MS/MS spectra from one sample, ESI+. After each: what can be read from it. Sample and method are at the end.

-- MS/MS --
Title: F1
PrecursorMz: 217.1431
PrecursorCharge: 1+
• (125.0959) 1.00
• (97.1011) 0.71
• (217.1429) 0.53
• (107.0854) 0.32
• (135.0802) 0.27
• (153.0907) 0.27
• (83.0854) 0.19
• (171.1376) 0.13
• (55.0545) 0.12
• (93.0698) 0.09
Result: Tentatively azelaic acid monoethyl ester, CCOC(=O)CCCCCCCC(=O)O (C11H20O4, [M+H]+). RT 4.8 min.
Chance of each structure for C11H20O4 [M+H]+: azelaic acid monoethyl ester, CCOC(=O)CCCCCCCC(=O)O (0.55); Undecanedioic acid, O=C(O)CCCCCCCCCC(=O)O (0.03); none of these (0.42)
Annotated peaks: 55.0545 = C4H7+; 83.0854 = C6H11+; 93.0698 = C7H9+; 97.1011 = C7H13+; 107.0854 = C8H11+; 125.0959 = C8H13O+ loss of C3H8O3; 135.0802 = C9H11O+ loss of C2H10O3; 153.0907 = C9H13O2+ loss of C2H8O2; 171.1376 = C10H19O2+ loss of CH2O2; 217.1429 = C11H21O4+ precursor

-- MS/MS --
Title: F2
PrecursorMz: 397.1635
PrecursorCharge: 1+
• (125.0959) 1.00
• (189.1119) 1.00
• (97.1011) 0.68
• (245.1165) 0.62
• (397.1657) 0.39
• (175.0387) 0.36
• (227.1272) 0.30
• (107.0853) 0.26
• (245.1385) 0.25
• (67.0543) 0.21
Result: Tentative composition C23H25O6+. RT 4.8 min.
Annotated peaks: 67.0543 = C5H7+; 97.1011 = C7H13+; 107.0853 = C8H11+; 125.0959 = C8H13O+; 175.0387 = C10H7O3+; 189.1119 = C9H17O4+; 227.1272 = C12H19O4+; 245.1165 = C15H17O3+; 397.1657 = C23H25O6+ precursor

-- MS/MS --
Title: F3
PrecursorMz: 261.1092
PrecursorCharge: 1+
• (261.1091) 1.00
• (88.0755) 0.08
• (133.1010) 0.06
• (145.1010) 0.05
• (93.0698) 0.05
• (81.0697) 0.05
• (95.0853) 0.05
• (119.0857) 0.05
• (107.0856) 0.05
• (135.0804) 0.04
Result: Likely formula C13H18O4 ([M+Na]+, ion C13H18NaO4+). RT 4.7 min.
Annotated peaks: 81.0697 = C6H9+; 93.0698 = C7H9+; 95.0853 = C7H11+; 107.0856 = C8H11+; 119.0857 = C9H11+; 133.1010 = C10H13+; 135.0804 = C9H11O+; 145.1010 = C11H13+; 261.1091 = C13H18NaO4+ precursor

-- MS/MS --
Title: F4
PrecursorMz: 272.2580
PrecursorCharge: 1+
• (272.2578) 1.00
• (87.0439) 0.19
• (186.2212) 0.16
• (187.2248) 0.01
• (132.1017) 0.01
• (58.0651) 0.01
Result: [M]+ of C16H34NO2; probably 3-carboxypropyl-decyl-dimethylazanium, CCCCCCCCCC[N+](C)(C)CCCC(=O)O or a near isomer. Likely class: Fatty Acyls. RT 4.7 min.
Chance of each structure for C16H34NO2 [M]+: 3-carboxypropyl-decyl-dimethylazanium, CCCCCCCCCC[N+](C)(C)CCCC(=O)O (0.76); none of these (0.24)
Annotated peaks: 58.0651 = C3H8N+; 87.0439 = C4H7O2+; 132.1017 = C6H14NO2+; 186.2212 = C12H28N+ loss of C4H6O2; 272.2578 = C16H34NO2+ precursor

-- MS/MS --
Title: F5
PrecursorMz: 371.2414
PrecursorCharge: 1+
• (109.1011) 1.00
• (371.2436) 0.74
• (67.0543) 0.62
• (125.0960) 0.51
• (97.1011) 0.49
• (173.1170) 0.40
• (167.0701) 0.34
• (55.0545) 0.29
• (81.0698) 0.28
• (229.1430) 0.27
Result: Likely formula C20H34O6 ([M+H]+, ion C20H35O6+). RT 5.0 min.
Annotated peaks: 55.0545 = C4H7+; 67.0543 = C5H7+; 81.0698 = C6H9+; 97.1011 = C7H13+; 109.1011 = C8H13+; 125.0960 = C8H13O+; 167.0701 = C9H11O3+; 173.1170 = C9H17O3+; 229.1430 = C12H21O4+; 371.2436 = C20H35O6+ precursor

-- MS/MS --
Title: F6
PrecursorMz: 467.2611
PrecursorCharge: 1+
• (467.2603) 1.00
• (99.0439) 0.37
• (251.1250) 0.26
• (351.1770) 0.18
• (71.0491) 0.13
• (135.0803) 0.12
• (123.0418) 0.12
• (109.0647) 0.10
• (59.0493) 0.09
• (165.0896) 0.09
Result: Tentative composition C23H40NaO8+. RT 4.7 min.
Annotated peaks: 59.0493 = C3H7O+; 71.0491 = C4H7O+; 99.0439 = C5H7O2+; 109.0647 = C7H9O+; 123.0418 = C5H8NaO2+; 135.0803 = C9H11O+; 251.1250 = C12H20NaO4+; 351.1770 = C17H28NaO6+; 467.2603 = C23H40NaO8+ precursor

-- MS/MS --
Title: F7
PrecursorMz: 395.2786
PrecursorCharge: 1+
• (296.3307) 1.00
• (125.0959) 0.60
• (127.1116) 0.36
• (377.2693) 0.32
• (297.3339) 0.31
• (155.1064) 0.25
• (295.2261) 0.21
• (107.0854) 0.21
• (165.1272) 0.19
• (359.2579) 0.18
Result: The ion is C23H39O5+. RT 5.0 min.
Annotated peaks: 107.0854 = C8H11+; 125.0959 = C8H13O+; 127.1116 = C8H15O+; 155.1064 = C9H15O2+; 165.1272 = C11H17O+; 295.2261 = C18H31O3+; 359.2579 = C23H35O3+ loss of 2 H2O

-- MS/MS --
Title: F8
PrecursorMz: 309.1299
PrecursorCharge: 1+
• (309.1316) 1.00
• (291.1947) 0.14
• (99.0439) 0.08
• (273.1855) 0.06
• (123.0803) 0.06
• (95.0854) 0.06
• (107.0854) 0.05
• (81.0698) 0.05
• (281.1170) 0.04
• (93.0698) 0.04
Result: Tentative composition C14H22NaO6+. This ion alone may not settle the call. RT 4.8 min.
Annotated peaks: 81.0698 = C6H9+; 93.0698 = C7H9+; 95.0854 = C7H11+; 99.0439 = C5H7O2+; 107.0854 = C8H11+; 123.0803 = C8H11O+; 309.1316 = C14H22NaO6+ precursor

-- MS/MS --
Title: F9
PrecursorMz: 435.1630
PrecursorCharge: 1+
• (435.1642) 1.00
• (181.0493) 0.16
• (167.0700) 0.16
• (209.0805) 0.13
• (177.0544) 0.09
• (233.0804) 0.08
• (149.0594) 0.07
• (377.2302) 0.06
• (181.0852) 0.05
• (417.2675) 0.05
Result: By mass alone: 167.0700 C9H11O3+. Formula candidates: C20H28NaO9+, score 0.10; C21H24N4NaO5+, score 0.09. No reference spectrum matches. RT 4.7 min.

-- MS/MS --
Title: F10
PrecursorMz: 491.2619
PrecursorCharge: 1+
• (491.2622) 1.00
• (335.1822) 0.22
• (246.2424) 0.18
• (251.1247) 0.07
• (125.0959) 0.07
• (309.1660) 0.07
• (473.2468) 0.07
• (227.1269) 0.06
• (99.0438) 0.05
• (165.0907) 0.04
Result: Likely formula C25H40O8 ([M+Na]+, ion C25H40NaO8+). This scan alone may not settle the call. RT 4.8 min.
Annotated peaks: 99.0438 = C5H7O2+; 125.0959 = C8H13O+; 165.0907 = C10H13O2+; 227.1269 = C12H19O4+; 251.1247 = C12H20NaO4+; 309.1660 = C15H26NaO5+; 335.1822 = C17H28NaO5+; 491.2622 = C25H40NaO8+ precursor

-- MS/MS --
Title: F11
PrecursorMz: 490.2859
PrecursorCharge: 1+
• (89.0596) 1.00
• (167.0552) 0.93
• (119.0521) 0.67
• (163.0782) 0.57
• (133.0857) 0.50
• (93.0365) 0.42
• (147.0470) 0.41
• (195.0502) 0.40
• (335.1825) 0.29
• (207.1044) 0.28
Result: Tentative composition C20H44NO12+. This spectrum alone may not be enough to confirm it. RT 4.9 min.
Annotated peaks: 89.0596 = C4H9O2+; 133.0857 = C6H13O3+; 167.0552 = C5H11O6+; 195.0502 = C6H11O7+; 207.1044 = C15H13N+•

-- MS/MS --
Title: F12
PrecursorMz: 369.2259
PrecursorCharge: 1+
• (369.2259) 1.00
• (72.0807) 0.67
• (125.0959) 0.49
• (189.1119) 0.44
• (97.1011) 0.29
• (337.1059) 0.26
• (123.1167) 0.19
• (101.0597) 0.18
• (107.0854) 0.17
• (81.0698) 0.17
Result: Tentative composition C20H33O6+. This ion alone may not settle the call. RT 4.7 min.
Annotated peaks: 81.0698 = C6H9+; 97.1011 = C7H13+; 101.0597 = C5H9O2+; 107.0854 = C8H11+; 123.1167 = C9H15+; 125.0959 = C8H13O+; 189.1119 = C9H17O4+; 369.2259 = C20H33O6+ precursor

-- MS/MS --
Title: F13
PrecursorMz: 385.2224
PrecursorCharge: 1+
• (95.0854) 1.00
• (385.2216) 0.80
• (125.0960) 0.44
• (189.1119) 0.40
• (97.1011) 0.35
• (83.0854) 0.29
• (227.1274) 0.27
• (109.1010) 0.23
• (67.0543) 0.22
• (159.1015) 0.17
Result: Tentative composition C20H33O7+. This ion alone may not settle the call. RT 4.9 min.
Annotated peaks: 67.0543 = C5H7+; 83.0854 = C6H11+; 95.0854 = C7H11+; 97.1011 = C7H13+; 109.1010 = C8H13+; 125.0960 = C8H13O+; 159.1015 = C8H15O3+; 189.1119 = C9H17O4+; 227.1274 = C12H19O4+; 385.2216 = C20H33O7+ precursor

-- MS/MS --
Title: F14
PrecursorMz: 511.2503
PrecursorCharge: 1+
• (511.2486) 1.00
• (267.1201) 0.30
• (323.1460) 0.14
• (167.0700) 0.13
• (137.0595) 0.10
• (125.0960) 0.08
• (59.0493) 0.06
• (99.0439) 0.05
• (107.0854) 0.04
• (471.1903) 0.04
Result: Tentative composition C24H40NaO10+. This ion alone may not settle the call. RT 4.8 min.
Annotated peaks: 59.0493 = C3H7O+; 99.0439 = C5H7O2+; 107.0854 = C8H11+; 125.0960 = C8H13O+; 137.0595 = C8H9O2+; 167.0700 = C9H11O3+; 267.1201 = C12H20NaO5+; 323.1460 = C15H24NaO6+; 511.2486 = C24H40NaO10+ precursor

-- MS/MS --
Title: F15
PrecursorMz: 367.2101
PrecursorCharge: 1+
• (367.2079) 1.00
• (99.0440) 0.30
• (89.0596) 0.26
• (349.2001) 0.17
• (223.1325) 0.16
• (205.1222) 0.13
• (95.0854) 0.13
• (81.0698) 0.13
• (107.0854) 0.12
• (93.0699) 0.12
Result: Mass differences fit H2O to 349.2001. Formula candidates: C20H31O6+, score 0.87. Assuming C20H31O6+: peaks explained: 349.2001 C20H29O5+, 223.1325 C13H19O3+, 205.1222 C13H17O2+, 107.0854 C8H11+, 99.0440 C5H7O2+, 95.0854 C7H11+, 93.0699 C7H9+, 89.0596 C4H9O2+, 81.0698 C6H9+. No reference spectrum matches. RT 4.9 min.

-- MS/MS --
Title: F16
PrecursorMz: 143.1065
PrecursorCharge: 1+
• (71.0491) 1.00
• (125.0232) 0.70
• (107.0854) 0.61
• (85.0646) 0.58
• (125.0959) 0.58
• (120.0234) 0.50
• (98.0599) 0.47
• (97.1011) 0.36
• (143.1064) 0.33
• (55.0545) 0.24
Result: Mass differences fit H2O to 125.0959, 2 H2O to 107.0854, CH2O2 to 97.1011. By mass alone: 125.0959 C8H13O+, 98.0599 C5H8NO+, 97.1011 C7H13+, 85.0646 C5H9O+, 71.0491 C4H7O+, 55.0545 C4H7+. No confident formula. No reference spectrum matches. RT 4.7 min.

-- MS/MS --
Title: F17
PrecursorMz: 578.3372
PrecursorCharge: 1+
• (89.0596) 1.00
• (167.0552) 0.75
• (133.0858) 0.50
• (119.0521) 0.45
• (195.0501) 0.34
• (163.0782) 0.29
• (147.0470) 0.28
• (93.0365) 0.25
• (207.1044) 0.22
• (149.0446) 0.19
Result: By mass alone: 149.0446 C5H9O5+, 133.0858 C6H13O3+, 89.0596 C4H9O2+. No confident formula. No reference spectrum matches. RT 5.0 min.

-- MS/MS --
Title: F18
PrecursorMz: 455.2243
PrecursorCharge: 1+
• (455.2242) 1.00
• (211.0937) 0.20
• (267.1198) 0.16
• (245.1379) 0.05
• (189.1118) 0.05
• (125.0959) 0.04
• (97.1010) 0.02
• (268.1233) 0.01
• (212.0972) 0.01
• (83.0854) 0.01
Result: Tentative composition C21H36NaO9+. RT 4.8 min.
Annotated peaks: 83.0854 = C6H11+; 97.1010 = C7H13+; 125.0959 = C8H13O+; 189.1118 = C9H17O4+; 211.0937 = C9H16NaO4+; 245.1379 = C12H21O5+; 267.1198 = C12H20NaO5+; 455.2242 = C21H36NaO9+ precursor

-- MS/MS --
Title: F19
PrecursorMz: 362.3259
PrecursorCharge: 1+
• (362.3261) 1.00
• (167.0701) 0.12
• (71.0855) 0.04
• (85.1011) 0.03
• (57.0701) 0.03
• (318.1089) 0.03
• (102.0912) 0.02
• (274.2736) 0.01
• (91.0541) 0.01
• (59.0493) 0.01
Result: The ion is C20H44NO4+. RT 4.9 min.

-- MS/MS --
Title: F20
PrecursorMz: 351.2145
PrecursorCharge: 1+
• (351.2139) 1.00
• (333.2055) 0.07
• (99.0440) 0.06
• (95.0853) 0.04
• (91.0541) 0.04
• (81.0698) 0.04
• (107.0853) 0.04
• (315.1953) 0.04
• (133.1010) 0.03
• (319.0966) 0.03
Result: Tentative composition C18H32NaO5+. This ion alone may not settle the call. RT 4.9 min.
Annotated peaks: 81.0698 = C6H9+; 91.0541 = C7H7+; 95.0853 = C7H11+; 99.0440 = C5H7O2+; 107.0853 = C8H11+; 133.1010 = C10H13+; 351.2139 = C18H32NaO5+ precursor

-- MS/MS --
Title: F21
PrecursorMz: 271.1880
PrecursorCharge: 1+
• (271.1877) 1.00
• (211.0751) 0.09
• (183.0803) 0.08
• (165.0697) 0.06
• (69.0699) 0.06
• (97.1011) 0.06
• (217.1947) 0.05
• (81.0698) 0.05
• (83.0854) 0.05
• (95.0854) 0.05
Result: Likely formula C13H28O4 ([M+Na]+, ion C13H28NaO4+). Likely class: Organooxygen compounds. This ion alone may not settle the call. RT 4.9 min.
Annotated peaks: 69.0699 = C5H9+; 81.0698 = C6H9+; 83.0854 = C6H11+; 95.0854 = C7H11+; 97.1011 = C7H13+; 271.1877 = C13H28NaO4+ precursor

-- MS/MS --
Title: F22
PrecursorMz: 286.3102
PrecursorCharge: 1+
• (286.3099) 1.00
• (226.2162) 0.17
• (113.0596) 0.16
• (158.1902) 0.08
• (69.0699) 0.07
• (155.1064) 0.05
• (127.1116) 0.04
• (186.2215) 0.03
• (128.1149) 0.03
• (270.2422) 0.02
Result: The ion is C18H40NO+. This scan alone may not settle the call. RT 5.0 min.

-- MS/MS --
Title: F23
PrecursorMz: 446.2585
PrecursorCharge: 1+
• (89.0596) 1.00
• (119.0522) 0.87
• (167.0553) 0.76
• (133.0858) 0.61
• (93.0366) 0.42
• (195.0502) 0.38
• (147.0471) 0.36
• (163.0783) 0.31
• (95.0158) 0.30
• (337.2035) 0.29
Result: By mass alone: 133.0858 C6H13O3+, 89.0596 C4H9O2+. No confident formula. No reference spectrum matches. RT 4.9 min.

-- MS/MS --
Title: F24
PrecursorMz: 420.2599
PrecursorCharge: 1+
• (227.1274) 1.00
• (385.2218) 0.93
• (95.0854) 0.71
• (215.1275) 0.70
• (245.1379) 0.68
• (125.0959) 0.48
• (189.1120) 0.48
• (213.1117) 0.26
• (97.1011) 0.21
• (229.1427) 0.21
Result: Tentative composition C20H38NO8+. RT 4.8 min.
Annotated peaks: 95.0854 = C7H11+; 97.1011 = C7H13+; 125.0959 = C8H13O+; 189.1120 = C9H17O4+; 213.1117 = C11H17O4+; 215.1275 = C11H19O4+; 227.1274 = C12H19O4+; 229.1427 = C12H21O4+; 245.1379 = C12H21O5+; 385.2218 = C20H33O7+ loss of H2O + NH3

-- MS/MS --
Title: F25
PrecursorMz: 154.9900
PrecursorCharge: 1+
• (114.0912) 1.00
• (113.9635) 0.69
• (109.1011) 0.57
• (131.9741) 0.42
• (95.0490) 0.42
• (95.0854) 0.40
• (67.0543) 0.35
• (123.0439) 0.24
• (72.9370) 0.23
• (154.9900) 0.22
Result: Reads as iron adduct ion (FeC4H7N2O+). RT 4.8 min.

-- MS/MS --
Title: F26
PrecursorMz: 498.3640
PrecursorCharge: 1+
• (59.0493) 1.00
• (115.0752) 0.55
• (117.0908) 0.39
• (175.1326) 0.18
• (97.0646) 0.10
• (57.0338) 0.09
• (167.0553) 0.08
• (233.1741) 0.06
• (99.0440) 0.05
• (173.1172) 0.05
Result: Likely formula C24H48O9 ([M+NH4]+, ion C24H52NO9+). Likely class: Organooxygen compounds. RT 5.0 min.
Annotated peaks: 57.0338 = C3H5O+; 59.0493 = C3H7O+; 97.0646 = C6H9O+; 99.0440 = C5H7O2+; 115.0752 = C6H11O2+; 117.0908 = C6H13O2+; 167.0553 = C5H11O6+; 173.1172 = C9H17O3+; 175.1326 = C9H19O3+; 233.1741 = C12H25O4+

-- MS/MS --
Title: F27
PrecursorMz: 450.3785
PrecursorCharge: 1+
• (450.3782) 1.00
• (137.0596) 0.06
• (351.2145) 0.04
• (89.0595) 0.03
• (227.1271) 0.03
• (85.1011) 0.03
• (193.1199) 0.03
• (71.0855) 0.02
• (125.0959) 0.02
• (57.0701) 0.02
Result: Tentative composition C24H52NO6+. RT 5.0 min.
Annotated peaks: 57.0701 = C4H9+; 71.0855 = C5H11+; 85.1011 = C6H13+; 125.0959 = C8H13O+; 137.0596 = C8H9O2+; 227.1271 = C12H19O4+; 450.3782 = C24H52NO6+ precursor

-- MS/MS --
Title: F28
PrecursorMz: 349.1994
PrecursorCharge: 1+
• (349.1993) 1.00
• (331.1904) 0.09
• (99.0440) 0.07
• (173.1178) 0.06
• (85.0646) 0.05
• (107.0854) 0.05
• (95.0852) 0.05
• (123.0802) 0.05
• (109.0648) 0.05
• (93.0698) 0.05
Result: Tentative composition C20H29O5+. This scan alone may not settle the call. RT 4.7 min.
Annotated peaks: 85.0646 = C5H9O+; 93.0698 = C7H9+; 95.0852 = C7H11+; 99.0440 = C5H7O2+; 107.0854 = C8H11+; 109.0648 = C7H9O+; 123.0802 = C8H11O+; 173.1178 = C9H17O3+; 331.1904 = C20H27O4+ loss of H2O; 349.1993 = C20H29O5+ precursor

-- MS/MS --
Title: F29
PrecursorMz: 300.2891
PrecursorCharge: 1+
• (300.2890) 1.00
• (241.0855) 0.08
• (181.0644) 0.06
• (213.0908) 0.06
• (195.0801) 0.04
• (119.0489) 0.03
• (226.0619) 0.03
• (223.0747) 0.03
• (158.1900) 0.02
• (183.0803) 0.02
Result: Likely formula C18H38NO2 ([M]+, ion C18H38NO2+). RT 4.7 min.

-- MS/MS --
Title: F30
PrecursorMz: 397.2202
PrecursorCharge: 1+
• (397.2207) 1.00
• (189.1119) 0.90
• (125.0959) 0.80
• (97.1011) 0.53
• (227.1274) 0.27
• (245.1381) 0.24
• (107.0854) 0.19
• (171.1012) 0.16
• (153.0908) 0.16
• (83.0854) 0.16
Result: By mass alone: 171.1012 C9H15O3+, 153.0908 C9H13O2+, 125.0959 C8H13O+, 107.0854 C8H11+, 97.1011 C7H13+, 83.0854 C6H11+. No confident formula. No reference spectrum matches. RT 4.8 min.

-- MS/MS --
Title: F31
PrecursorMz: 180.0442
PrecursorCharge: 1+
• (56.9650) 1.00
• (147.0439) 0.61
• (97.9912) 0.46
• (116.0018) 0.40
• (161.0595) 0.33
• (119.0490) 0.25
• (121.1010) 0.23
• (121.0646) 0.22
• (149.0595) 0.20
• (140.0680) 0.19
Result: No confident formula. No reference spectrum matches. RT 4.9 min.

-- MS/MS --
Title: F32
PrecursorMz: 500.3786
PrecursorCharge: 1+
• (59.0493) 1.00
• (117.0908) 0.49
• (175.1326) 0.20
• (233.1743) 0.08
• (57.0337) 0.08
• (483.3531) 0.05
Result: Likely PPG (8), CC(O)COC(C)COC(C)COC(C)COC(C)COC(C)COC(C)COC(C)CO (C24H50O9, [M+NH4]+). Likely class: Organooxygen compounds. RT 4.8 min.
Chance of each structure for C24H50O9 [M+NH4]+: PPG (8), CC(O)COC(C)COC(C)COC(C)COC(C)COC(C)COC(C)COC(C)CO (0.72); CC(O)COC(C)COC(C)COC(C)COCC(C)OCC(C)OCC(C)OCC(C)O (0.06); none of these (0.22)
Annotated peaks: 57.0337 = C3H5O+; 59.0493 = C3H7O+; 117.0908 = C6H13O2+; 175.1326 = C9H19O3+; 233.1743 = C12H25O4+; 483.3531 = C24H51O9+ loss of NH3

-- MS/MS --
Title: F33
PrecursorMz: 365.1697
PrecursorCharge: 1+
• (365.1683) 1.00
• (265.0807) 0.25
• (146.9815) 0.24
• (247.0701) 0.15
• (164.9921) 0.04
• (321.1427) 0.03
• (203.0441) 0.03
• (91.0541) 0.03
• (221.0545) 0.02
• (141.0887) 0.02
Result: Likely bis(2-butoxyethyl) 2-hydroxyethyl phosphate, CCCCOCCOP(=O)(OCCO)OCCOCCCC (C14H31O7P, [M+Na]+). Likely class: Organic phosphoric acids and derivatives. RT 5.0 min.
Chance of each structure for C14H31O7P [M+Na]+: bis(2-butoxyethyl) 2-hydroxyethyl phosphate, CCCCOCCOP(=O)(OCCO)OCCOCCCC (0.72); none of these (0.28)
Annotated peaks: 91.0541 = C7H7+; 141.0887 = C6H14NaO2+; 146.9815 = C2H5NaO4P+; 164.9921 = C2H7NaO5P+; 203.0441 = C6H13NaO4P+; 221.0545 = C6H15NaO5P+; 247.0701 = C8H17NaO5P+; 265.0807 = C8H19NaO6P+; 321.1427 = C12H27NaO6P+ loss of C2H4O; 365.1683 = C14H31NaO7P+ precursor

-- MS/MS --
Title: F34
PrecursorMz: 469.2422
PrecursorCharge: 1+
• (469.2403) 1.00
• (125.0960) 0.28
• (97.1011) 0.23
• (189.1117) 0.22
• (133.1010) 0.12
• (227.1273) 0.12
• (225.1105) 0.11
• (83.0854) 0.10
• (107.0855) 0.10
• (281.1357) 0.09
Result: Tentative composition C24H37O9+. RT 5.0 min.
Annotated peaks: 83.0854 = C6H11+; 97.1011 = C7H13+; 107.0855 = C8H11+; 125.0960 = C8H13O+; 133.1010 = C10H13+; 189.1117 = C9H17O4+; 227.1273 = C12H19O4+; 469.2403 = C24H37O9+ precursor

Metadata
Source given for the study: built environment
Mass spectrometer: Q Exactive
Preparation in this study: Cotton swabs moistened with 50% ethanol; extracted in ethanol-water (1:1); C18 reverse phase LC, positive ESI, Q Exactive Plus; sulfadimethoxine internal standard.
Material: cloth surface swab
Setting: research building
Extract: 50% ethanol
Method: C18 positive ESI Q Exactive Plus
Surface location: freezer_room_floor
Data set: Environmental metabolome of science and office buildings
Keywords: built environment
Accession: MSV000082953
